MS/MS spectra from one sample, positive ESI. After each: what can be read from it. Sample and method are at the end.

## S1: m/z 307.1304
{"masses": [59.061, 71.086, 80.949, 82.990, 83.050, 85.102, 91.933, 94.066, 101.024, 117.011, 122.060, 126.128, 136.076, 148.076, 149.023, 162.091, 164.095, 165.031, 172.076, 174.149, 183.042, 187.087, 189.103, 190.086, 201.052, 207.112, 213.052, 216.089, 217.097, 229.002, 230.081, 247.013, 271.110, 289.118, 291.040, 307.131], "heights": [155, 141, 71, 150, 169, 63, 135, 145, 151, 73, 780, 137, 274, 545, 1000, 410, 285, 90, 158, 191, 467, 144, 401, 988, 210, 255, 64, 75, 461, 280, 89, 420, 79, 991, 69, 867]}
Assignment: Tentative composition C15H24KO4+. Another ion of the same compound would help confirm this. RT 103 s.

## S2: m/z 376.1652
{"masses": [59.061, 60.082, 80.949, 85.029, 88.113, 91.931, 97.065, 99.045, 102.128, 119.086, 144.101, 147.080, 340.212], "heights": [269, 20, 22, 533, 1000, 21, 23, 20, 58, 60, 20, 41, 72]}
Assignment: Ranked ion formulas (unconfirmed): C22H22N3O3+ 0.31. Fragments with one fitting formula: 102.128 C6H16N+, 88.113 C5H14N+, 85.029 C4H5O2+, 59.061 C2H7N2+. RT 103 s.

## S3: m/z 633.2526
{"masses": [59.061, 76.055, 79.110, 91.929, 91.934, 150.904, 184.074, 255.114, 287.143, 299.139, 300.144, 301.116, 321.131, 335.146, 338.148, 400.238, 534.455, 633.252], "heights": [795, 44, 63, 99, 67, 55, 61, 68, 72, 1000, 328, 73, 375, 125, 70, 52, 64, 413], "ann": ["C2H7N2+", "", "", "", "", "", "", "C15H15N2O2+", "", "", "", "C11H17N4O6+", "", "", "", "", "", "precursor"]}
Assignment: Tentative composition C33H37N4O9+. This spectrum alone may not be enough to confirm it. RT 111 s.

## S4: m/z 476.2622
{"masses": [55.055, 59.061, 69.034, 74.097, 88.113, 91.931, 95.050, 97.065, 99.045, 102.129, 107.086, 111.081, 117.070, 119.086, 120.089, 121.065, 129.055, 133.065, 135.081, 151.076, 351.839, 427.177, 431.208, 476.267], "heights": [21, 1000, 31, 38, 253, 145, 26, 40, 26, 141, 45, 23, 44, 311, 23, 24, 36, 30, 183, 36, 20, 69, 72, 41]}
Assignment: Fragments with one fitting formula: 102.129 C6H16N+, 88.113 C5H14N+, 59.061 C2H7N2+. RT 113 s.

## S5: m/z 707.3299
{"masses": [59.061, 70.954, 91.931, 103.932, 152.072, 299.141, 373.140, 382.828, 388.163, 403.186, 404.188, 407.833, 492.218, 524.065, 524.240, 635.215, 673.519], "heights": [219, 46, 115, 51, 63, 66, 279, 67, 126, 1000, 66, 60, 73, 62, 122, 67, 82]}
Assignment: Ranked ion formulas (unconfirmed): C38H48KN6O5+ 0.11. Fragments with one fitting formula: 59.061 C2H7N2+. RT 113 s.

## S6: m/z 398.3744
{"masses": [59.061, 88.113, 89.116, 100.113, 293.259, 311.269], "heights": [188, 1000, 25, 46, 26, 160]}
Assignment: Ranked ion formulas (unconfirmed): C23H48N3O2+ 0.59. Top candidate: [M+H]+ of C23H47N3O2. Assuming C23H48N3O2+: assigned ions: 311.269 C18H35N2O2+, 100.113 C6H14N+, 88.113 C5H14N+, 59.061 C2H7N2+. RT 117 s.

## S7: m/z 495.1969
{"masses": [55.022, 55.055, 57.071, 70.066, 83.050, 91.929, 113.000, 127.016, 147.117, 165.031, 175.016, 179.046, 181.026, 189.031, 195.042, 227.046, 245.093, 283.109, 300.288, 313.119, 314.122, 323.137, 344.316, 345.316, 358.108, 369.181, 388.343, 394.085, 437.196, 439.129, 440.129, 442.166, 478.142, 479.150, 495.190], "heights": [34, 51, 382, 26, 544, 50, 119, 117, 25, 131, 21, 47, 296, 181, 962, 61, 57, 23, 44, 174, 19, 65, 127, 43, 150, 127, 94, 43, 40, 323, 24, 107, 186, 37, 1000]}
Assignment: Fragments with one fitting formula: 57.071 C4H9+, 55.055 C4H7+. RT 132 s.

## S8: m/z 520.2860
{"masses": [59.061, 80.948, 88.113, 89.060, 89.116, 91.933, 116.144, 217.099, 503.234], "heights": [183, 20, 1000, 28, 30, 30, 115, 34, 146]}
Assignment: Fragments with one fitting formula: 116.144 C7H18N+, 88.113 C5H14N+, 59.061 C2H7N2+. RT 152 s.

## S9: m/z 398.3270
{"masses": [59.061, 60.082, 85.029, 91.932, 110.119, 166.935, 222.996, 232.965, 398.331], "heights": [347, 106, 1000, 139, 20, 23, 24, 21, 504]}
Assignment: Fragments with one fitting formula: 85.029 C4H5O2+, 60.082 C3H10N+, 59.061 C2H7N2+. RT 189 s.

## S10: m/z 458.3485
{"masses": [57.071, 59.061, 71.086, 85.102, 87.045, 89.060, 91.055, 93.071, 119.050, 121.065, 122.069, 133.086, 147.081, 163.112, 165.091, 166.094, 177.113, 209.118, 227.128, 247.205, 271.155, 291.232, 292.235, 315.181, 316.184, 335.258, 441.322, 442.325, 458.348], "heights": [142, 21, 472, 259, 30, 890, 41, 103, 27, 694, 31, 450, 92, 25, 395, 23, 74, 123, 42, 138, 24, 144, 23, 1000, 99, 25, 963, 156, 90], "ann": ["C4H9+", "", "C5H11+", "C6H13+", "", "", "C7H7+", "C7H9+", "", "C8H9O+", "", "", "C10H11O+", "", "C10H13O2+", "", "", "C12H17O3+", "C12H19O4+", "C17H27O+", "", "", "", "C16H27O6+ (loss of C9H21N)", "", "", "C25H45O6+ (loss of NH3)", "", "precursor"]}
Assignment: [M+NH4]+ of C25H44O6; a weak lead is CCCCCCC(C)(C)c1ccc(OCCOCCOCCOCCOCCO)cc1 or something close to it. Likely class: Benzene and substituted derivatives. RT 207 s.
Possible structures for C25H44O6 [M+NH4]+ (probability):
  CCCCCCC(C)(C)c1ccc(OCCOCCOCCOCCOCCO)cc1 (40%)
  CCCCCCCCCc1ccc(OCCOCCOCCOCCOCCO)cc1 (12%)
  CCC(C)CCC(CC)c1ccc(OCCOCCOCCOCCOCCO)cc1 (3%)
  not listed (45%)

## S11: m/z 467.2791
{"masses": [59.061, 89.060, 91.055, 91.932, 105.071, 133.101, 134.105, 147.081, 197.052], "heights": [30, 24, 188, 26, 31, 1000, 30, 105, 21], "ann": ["", "", "C7H7+", "", "", "C10H13+", "", "C10H11O+", ""]}
Assignment: Tentative composition C29H39O5+. RT 222 s.
Possible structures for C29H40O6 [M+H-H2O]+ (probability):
  CCCc1ccc(C2OC(C(O)CO)C3OC(c4ccc(CCC)cc4)OC(CCC)C3O2)cc1 (23%)
  not listed (77%)

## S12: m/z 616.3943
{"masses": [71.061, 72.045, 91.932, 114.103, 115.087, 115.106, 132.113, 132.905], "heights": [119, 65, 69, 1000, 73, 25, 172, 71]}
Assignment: Fragments with one fitting formula: 132.113 C5H14N3O+, 115.087 C5H11N2O+, 72.045 C3H6NO+, 71.061 C3H7N2+. RT 223 s.

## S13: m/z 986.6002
{"masses": [69.071, 81.071, 85.029, 85.065, 91.055, 93.071, 109.066, 111.081, 127.075, 129.092, 133.101, 134.105, 147.081, 149.096, 153.091, 171.102, 189.112, 337.202, 485.290, 486.295], "heights": [33, 32, 29, 69, 145, 35, 31, 99, 79, 29, 1000, 57, 38, 245, 102, 157, 166, 95, 400, 46], "ann": ["", "", "", "C5H9O+", "C7H7+ benzyl/tropylium", "", "", "C7H11O+", "C7H11O2+", "", "C10H13+", "", "", "C10H13O+", "C9H13O2+", "C9H15O3+", "C9H17O4+", "C19H29O5+", "", ""]}
Assignment: [2M+NH4]+ of C29H40O6, probably CCCc1ccc(C2OC(C(O)CO)C3OC(c4ccc(CCC)cc4)OC(CCC)C3O2)cc1. Likely class: Benzene and substituted derivatives. Another ion of the same compound would help confirm this. RT 223 s.

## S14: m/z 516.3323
{"masses": [57.071, 69.035, 69.071, 71.086, 79.055, 81.071, 85.029, 85.065, 85.102, 89.060, 91.055, 91.928, 91.934, 93.070, 102.129, 109.066, 111.081, 119.086, 121.065, 127.076, 133.101, 134.105, 147.081, 149.096, 153.092, 165.092, 171.102, 189.113, 305.248, 327.253, 337.201, 355.285, 359.208, 485.291, 486.297, 499.366], "heights": [182, 31, 54, 135, 52, 59, 24, 117, 112, 189, 118, 48, 77, 53, 87, 28, 112, 28, 111, 64, 1000, 25, 46, 343, 83, 55, 179, 197, 26, 54, 107, 79, 87, 184, 26, 170], "ann": ["C4H9+", "", "C5H9+", "C5H11+", "C6H7+", "C6H9+", "", "C5H9O+", "C6H13+", "", "C7H7+", "", "", "C7H9+", "", "", "C7H11O+", "", "C8H9O+", "C7H11O2+", "C10H13+", "", "C10H11O+", "C10H13O+", "C9H13O2+", "C10H13O2+", "C9H15O3+", "C9H17O4+", "", "C19H35O4+ (loss of C11H11NO2)", "C19H29O5+ (loss of C11H17NO)", "C21H39O4+ (loss of C9H7NO2)", "", "C29H41O6+ (loss of CH5N)", "", ""]}
Assignment: Tentative composition C30H46NO6+. RT 224 s.
Possible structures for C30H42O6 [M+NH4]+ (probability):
  CCCCc1ccc(C2OC(CCC)C3OC(c4ccc(CCC)cc4)OC(C(O)CO)C3O2)cc1 (in silico) (7%)
  CCCCc1ccc(C2OC(C(O)CO)C3OC(c4ccc(CCC)cc4)OC(CCC)C3O2)cc1 (in silico) (4%)
  not listed (89%)

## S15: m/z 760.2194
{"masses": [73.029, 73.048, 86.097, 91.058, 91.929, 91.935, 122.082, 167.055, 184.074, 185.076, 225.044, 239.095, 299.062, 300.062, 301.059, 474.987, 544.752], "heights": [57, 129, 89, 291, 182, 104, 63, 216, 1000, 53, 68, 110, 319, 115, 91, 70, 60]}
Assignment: Fragments with one fitting formula: 122.082 C4H12NO3+, 86.097 C5H12N+, 73.029 C3H5O2+. RT 248 s.

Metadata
Source: Homo sapiens
Acquired on: Q-Exactive
Study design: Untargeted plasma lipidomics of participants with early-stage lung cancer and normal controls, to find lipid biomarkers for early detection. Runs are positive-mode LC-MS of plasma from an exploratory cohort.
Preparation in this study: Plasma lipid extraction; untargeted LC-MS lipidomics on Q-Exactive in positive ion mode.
Clinical group: early-stage lung cancer
Method: positive mode LC-MS, Q-Exactive
Material: plasma
Title: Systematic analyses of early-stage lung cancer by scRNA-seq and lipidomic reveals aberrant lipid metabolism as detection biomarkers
